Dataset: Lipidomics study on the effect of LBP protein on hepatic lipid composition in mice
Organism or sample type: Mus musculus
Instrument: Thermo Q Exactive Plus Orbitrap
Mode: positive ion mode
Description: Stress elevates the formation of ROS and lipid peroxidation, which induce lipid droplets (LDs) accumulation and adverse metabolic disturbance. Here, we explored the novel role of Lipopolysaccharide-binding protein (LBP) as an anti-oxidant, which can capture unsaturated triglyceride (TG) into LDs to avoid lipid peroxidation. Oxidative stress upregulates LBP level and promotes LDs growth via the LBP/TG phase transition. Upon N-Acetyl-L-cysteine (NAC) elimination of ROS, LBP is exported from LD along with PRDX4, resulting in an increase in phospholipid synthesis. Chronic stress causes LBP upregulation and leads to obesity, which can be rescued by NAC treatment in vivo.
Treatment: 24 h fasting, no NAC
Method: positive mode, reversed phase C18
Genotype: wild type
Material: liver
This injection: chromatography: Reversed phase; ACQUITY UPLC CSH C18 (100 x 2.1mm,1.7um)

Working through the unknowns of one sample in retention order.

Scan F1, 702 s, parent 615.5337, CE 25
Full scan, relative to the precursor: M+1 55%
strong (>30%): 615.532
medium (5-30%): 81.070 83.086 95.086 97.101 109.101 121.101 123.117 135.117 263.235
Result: Ranked ion formulas (unconfirmed): C40H71O4+ 0.87. The first would be C40H70O4 as [M+H]+. Under C40H71O4+: fragments: 135.117 C10H15+, 123.117 C9H15+, 121.101 C9H13+, 109.101 C8H13+, 97.101 C7H13+, 95.086 C7H11+, 83.086 C6H11+, 81.070 C6H9+.

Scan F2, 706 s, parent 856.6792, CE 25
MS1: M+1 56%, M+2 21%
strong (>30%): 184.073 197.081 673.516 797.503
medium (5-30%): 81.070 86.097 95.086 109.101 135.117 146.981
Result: Low-mass fragments fit 135.117 C10H15+, 109.101 C8H13+, 95.086 C7H11+, 86.097 C5H12N+, 81.070 C6H9+.

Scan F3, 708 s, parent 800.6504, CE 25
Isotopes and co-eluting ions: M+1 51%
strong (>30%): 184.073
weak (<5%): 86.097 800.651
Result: Likely formula C46H90NO7P ([M+H]+, ion C46H91NO7P+). Likely class: Glycerophospholipids. Confidence 0.89.
Annotated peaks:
184.073 = C5H15NO4P+
800.651 = C46H91NO7P+ (precursor)

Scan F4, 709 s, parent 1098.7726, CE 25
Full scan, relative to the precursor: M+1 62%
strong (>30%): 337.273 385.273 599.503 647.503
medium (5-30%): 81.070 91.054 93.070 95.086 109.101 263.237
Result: Low-mass fragments fit 109.101 C8H13+, 95.086 C7H11+, 93.070 C7H9+, 91.054 C7H7+, 81.070 C6H9+.

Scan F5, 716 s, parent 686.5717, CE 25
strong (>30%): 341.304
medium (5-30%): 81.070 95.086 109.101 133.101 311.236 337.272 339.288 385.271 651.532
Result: The ion is C43H76NO5+. A better scan would help confirm this.

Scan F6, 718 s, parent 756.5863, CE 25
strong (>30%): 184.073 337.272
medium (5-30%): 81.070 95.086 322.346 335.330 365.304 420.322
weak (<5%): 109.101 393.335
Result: The ion is C43H83NO7P+.

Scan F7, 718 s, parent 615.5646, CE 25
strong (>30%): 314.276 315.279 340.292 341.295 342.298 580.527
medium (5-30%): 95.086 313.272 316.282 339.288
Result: Best ion formula, uncertain: C36H75N2O5+. This ion alone may not settle the call.

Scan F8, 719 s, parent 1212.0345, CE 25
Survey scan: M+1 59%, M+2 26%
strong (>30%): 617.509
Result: Best ion formula, uncertain: C74H140NaO10+. Much of the strong signal is not assigned to this ion.

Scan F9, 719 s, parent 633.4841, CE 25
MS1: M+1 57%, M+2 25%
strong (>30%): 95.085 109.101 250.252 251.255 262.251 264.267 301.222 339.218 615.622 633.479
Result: Low-mass fragments fit 109.101 C8H13+, 95.085 C7H11+.

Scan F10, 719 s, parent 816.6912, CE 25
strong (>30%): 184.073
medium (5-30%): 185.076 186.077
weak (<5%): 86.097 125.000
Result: Best ion formula, uncertain: C46H95N3O6P+. This ion alone may not settle the call. Confidence 0.81. The spectrum may be mixed.
Annotated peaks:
86.097 = C5H12N+

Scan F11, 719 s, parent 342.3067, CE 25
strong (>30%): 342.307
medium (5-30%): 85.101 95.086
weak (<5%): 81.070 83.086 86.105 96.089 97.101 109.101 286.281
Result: Low-mass fragments fit 109.101 C8H13+, 97.101 C7H13+, 95.086 C7H11+, 85.101 C6H13+, 83.086 C6H11+, 81.070 C6H9+.

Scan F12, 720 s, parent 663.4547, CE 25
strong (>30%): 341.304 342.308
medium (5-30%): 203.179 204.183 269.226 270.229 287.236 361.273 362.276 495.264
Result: The ion is C42H64O4P+. A better scan would help confirm this. The spectrum may be mixed.

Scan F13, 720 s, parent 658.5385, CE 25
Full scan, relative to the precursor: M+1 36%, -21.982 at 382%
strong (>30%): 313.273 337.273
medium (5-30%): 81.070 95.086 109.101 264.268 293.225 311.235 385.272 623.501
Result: Likely formula C41H68O5 ([M+NH4]+, ion C41H72NO5+). Likely class: Glycerolipids. Confidence 0.94.
Annotated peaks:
81.070 = C6H9+
95.086 = C7H11+
109.101 = C8H13+
264.268 = C18H34N+
313.273 = C19H37O3+

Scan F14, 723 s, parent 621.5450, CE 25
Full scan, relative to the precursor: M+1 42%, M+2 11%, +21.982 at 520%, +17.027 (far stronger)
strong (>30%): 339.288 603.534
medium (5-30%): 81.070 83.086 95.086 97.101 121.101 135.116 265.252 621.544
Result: Best ion formula, uncertain: C39H73O5+.
Annotated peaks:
81.070 = C6H9+
83.086 = C6H11+
95.086 = C7H11+
97.101 = C7H13+
121.101 = C9H13+
135.116 = C10H15+
265.252 = C18H33O+
339.288 = C21H39O3+
603.534 = C39H71O4+
621.544 = C39H73O5+ (precursor)

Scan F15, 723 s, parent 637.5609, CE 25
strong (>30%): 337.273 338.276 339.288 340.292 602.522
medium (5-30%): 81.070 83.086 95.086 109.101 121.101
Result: Best ion formula, uncertain: C39H74NO5+. The selected precursor is its M+1 isotope peak.

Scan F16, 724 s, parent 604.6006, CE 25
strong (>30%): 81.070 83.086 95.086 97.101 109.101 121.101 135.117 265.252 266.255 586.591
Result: Precursor loses H2O to 586.591. Ranked ion formulas (unconfirmed): C40H78NO2+ 0.90. Under C40H78NO2+: fragments: 586.591 C40H76NO+, 135.117 C10H15+, 121.101 C9H13+, 109.101 C8H13+, 97.101 C7H13+, 95.086 C7H11+, 83.086 C6H11+, 81.070 C6H9+. The spectrum may be mixed.

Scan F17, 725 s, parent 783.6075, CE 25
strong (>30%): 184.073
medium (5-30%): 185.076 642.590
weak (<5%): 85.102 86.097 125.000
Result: Best ion formula, uncertain: C45H85NO7P+. Likely class: Glycerophospholipids. The selected precursor is its M+1 isotope peak. Confidence 0.89. The spectrum may be mixed.

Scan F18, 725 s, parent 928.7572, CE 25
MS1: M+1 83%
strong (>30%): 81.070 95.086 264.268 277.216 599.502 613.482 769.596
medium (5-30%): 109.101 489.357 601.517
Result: Best ion formula, uncertain: C57H102NO8+.
Annotated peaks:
81.070 = C6H9+
95.086 = C7H11+
109.101 = C8H13+
277.216 = C18H29O2+
489.357 = C30H49O5+
599.502 = C39H67O4+
613.482 = C39H65O5+
769.596 = C48H81O7+

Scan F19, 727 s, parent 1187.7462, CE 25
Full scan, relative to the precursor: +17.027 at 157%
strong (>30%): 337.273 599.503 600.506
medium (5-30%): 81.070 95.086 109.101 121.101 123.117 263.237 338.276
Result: Likely formula C63H112O16P2 ([M+H]+, ion C63H113O16P2+). Much of the strong signal is not assigned to this ion.

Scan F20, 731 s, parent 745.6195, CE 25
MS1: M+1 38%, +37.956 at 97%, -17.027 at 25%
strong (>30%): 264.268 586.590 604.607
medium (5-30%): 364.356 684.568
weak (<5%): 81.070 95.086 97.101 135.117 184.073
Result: A weak lead: PE-Cer 40:1;O2, C42H85N2O6P, [M+H]+. Confidence 0.53.
Annotated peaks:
184.073 = C5H15NO4P+
586.590 = C40H76NO+
684.568 = C40H79NO5P+

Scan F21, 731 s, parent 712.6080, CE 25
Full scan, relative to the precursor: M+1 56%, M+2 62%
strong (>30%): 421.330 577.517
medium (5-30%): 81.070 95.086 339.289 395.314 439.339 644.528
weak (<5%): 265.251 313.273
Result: Low-mass fragments fit 95.086 C7H11+, 81.070 C6H9+.

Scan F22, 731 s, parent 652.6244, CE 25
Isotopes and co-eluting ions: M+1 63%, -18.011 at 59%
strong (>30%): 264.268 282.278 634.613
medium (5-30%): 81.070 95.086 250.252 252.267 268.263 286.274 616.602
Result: The ion is C41H82NO4+. Likely class: Sphingolipids. Confidence 0.96.
Annotated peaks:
81.070 = C6H9+
95.086 = C7H11+
250.252 = C17H32N+
268.263 = C17H34NO+
286.274 = C17H36NO2+
616.602 = C41H78NO2+
634.613 = C41H80NO3+

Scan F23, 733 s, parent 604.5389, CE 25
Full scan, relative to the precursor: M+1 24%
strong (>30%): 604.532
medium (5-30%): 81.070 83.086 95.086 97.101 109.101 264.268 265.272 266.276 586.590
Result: Low-mass fragments fit 109.101 C8H13+, 97.101 C7H13+, 95.086 C7H11+, 83.086 C6H11+, 81.070 C6H9+.

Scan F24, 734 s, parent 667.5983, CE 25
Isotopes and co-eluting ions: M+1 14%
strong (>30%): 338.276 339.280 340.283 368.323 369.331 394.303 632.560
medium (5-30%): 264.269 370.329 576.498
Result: Best ion formula, uncertain: C40H79N2O5+. This ion alone may not settle the call.

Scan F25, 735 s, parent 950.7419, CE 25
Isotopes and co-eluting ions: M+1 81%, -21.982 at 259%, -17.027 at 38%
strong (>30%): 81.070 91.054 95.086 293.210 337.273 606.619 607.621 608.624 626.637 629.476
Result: Best ion formula, uncertain: C57H101NNaO8+. This ion alone may not settle the call. Confidence 0.86.
Annotated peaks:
81.070 = C6H9+
91.054 = C7H7+
95.086 = C7H11+
293.210 = C16H30NaO3+
606.619 = C40H80NO2+
607.621 = C44H79+
629.476 = C37H66NaO6+

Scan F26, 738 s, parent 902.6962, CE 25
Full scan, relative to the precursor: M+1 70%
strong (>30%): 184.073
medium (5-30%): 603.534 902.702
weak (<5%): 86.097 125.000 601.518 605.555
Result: Probably PC O-46:7, C54H96NO7P, as [M+H]+. Confidence 0.80.
Annotated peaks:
86.097 = C5H12N+
184.073 = C5H15NO4P+
603.534 = C39H71O4+
902.702 = C54H97NO7P+ (precursor)

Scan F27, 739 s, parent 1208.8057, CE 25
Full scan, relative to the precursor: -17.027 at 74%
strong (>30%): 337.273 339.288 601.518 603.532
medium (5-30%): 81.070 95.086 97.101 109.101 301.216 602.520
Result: Best ion formula, uncertain: C63H120NO16P2+. Much of the strong signal is not assigned to this ion.

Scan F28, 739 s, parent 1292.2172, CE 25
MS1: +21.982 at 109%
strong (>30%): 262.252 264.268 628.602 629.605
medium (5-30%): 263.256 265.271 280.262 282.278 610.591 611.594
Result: Best ion formula, uncertain: C84H159N2O6+. This ion alone may not settle the call.

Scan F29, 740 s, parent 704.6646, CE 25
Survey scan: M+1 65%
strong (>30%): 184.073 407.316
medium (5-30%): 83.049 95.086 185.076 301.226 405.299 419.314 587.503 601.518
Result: Low-mass fragments fit 95.086 C7H11+, 83.049 C5H7O+. Ranked ion formulas (unconfirmed): C47H87NNaO+ 0.30.

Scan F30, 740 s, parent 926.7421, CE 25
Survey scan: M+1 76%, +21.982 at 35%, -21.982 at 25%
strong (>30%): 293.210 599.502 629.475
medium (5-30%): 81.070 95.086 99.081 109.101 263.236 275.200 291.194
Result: Best ion formula, uncertain: C57H100NO8+.

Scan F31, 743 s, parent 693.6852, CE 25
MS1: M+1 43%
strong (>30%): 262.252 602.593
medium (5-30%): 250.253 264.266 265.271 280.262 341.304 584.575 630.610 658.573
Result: Probably Cer 44:2;O2, C44H85NO3, as [M+NH4]+. Confidence 0.76.
Annotated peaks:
250.253 = C17H32N+
262.252 = C18H32N+

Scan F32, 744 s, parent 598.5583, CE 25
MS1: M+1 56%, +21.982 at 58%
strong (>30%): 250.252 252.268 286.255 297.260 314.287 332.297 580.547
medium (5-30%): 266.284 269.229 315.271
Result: Ranked ion formulas (unconfirmed): C37H76NO2S+ 0.09.

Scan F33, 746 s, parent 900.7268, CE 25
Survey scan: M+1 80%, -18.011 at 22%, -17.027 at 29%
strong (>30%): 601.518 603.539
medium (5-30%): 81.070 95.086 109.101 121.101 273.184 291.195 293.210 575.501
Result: Low-mass fragments fit 121.101 C9H13+, 109.101 C8H13+, 95.086 C7H11+, 81.070 C6H9+.

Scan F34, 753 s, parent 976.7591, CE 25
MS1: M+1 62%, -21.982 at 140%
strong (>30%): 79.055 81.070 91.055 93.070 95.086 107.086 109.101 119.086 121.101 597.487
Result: Low-mass fragments fit 121.101 C9H13+, 119.086 C9H11+, 109.101 C8H13+, 107.086 C8H11+, 95.086 C7H11+, 93.070 C7H9+, 91.055 C7H7+, 81.070 C6H9+, 79.055 C6H7+.
